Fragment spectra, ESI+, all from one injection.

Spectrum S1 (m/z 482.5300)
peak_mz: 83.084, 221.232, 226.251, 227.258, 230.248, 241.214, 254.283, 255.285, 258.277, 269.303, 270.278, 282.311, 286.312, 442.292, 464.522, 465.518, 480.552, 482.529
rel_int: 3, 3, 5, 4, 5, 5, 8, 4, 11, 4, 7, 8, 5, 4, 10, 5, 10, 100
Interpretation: Ion formula C32H68NO+; adduct and structure open. This scan alone may not settle the call. Retention time: 610 s.

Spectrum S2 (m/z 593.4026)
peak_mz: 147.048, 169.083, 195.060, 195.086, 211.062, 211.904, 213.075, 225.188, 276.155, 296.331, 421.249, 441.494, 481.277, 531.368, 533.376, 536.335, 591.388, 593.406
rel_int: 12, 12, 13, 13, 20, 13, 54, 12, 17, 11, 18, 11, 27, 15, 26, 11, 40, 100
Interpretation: Tentative composition C32H58NaO8+. Another ion of the same compound would help confirm this. Retention time: 619 s.

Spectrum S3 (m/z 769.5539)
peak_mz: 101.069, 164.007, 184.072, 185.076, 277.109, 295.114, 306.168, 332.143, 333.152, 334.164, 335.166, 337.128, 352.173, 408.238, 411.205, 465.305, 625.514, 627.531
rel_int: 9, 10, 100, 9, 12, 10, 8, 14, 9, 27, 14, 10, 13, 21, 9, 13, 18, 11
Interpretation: A weak lead: PC 34:5, C42H74NO8P, [M+NH4]+. This scan alone may not settle the call. Retention time: 620 s.
Peak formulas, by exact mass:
- 306.168 C17H24NO4+
- 184.072 C9H12O4+•

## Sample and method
Organism listed for the study: Pseudomonas aeruginosa group
MS platform: maXis
Material: sputum culture in artificial CF medium
Setting: pH 8.5
Study: WinCF pH Experiments
Tags: cystic fibrosis
